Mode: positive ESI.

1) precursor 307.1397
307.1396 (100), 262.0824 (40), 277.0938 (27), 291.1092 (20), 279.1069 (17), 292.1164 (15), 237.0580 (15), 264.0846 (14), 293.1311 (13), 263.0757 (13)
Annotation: Formula candidates: C12H20N4NaO4+ 0.09. Mass differences fit C2H4 to 279.1069, C2H7N to 262.0824. It comes off at 307 s.

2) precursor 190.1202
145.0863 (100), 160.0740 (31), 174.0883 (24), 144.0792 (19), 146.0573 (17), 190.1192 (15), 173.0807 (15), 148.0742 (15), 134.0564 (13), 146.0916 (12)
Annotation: Mass differences fit C3H6 to 148.0742, C2H6O to 144.0792, C4H8 to 134.0564. It comes off at 308 s.

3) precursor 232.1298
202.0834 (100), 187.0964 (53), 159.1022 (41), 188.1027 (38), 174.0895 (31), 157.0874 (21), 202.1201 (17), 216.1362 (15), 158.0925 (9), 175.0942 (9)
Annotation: Formula candidates: C9H18N3O4+ 0.28. Mass differences fit CH2O to 202.1201. It comes off at 308 s.

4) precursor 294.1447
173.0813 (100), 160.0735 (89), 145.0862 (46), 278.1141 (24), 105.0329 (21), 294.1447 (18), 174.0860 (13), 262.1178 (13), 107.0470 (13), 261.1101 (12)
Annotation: Formula candidates: C14H20N3O4+ 0.86. Top candidate: [M+H]+ of C14H19N3O4. Assuming C14H20N3O4+: peaks explained: 278.1141 C13H16N3O4+, 262.1178 C13H16N3O3+, 173.0813 C8H13O4+, 145.0862 C7H13O3+, 107.0470 C2H7N2O3+, 105.0329 C7H5O+. Mass differences fit CH4O to 262.1178. It comes off at 309 s.

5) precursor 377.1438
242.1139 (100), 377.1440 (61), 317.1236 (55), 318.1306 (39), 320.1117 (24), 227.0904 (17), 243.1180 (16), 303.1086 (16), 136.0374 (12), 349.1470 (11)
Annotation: Formula candidates: C20H25O5S+ 0.21. Mass differences fit CO to 349.1470, C2H4O2 to 317.1236. It comes off at 310 s.

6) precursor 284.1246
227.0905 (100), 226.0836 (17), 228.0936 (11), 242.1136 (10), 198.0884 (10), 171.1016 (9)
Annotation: Formula candidates: C12H18N3O5+ 0.56. Top candidate: [M+H]+ of C12H17N3O5. Assuming C12H18N3O5+: main product ions: 242.1136 C10H16N3O4+, 226.0836 C9H12N3O4+, 198.0884 C8H12N3O3+, 171.1016 C9H15O3+. Mass differences fit C2H2O to 242.1136. It comes off at 312 s.

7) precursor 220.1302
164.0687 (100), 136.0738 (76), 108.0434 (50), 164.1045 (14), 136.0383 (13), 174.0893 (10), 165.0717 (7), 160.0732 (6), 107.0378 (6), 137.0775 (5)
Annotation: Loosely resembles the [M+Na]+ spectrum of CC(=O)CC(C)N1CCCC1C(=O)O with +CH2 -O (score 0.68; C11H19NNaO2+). Mass differences fit C4H8 to 164.0687. It comes off at 313 s.

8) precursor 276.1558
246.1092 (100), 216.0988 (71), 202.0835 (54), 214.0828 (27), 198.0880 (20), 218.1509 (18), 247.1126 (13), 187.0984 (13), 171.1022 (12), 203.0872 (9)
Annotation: Formula candidates: C11H22N3O5+ 0.31. It comes off at 314 s.

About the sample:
Source given for the study: food metagenome
MS platform: maXis
Study design: Untargeted LC-MS/MS metabolomics of non-fermented liquid foods and beverages such as sauces, juices, milks and sodas, from the Global FoodOmics project. Samples are ethanol extracts of diverse food items, with blanks and a standard mix as controls.
Preparation in this study: Standard ethanol extraction of liquid foods; C18 reversed-phase UHPLC on a Bruker maXis Impact, positive polarity data-dependent MS/MS.
This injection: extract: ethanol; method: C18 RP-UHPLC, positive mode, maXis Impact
Study: GFOP - Food - Plate8 normalLQ
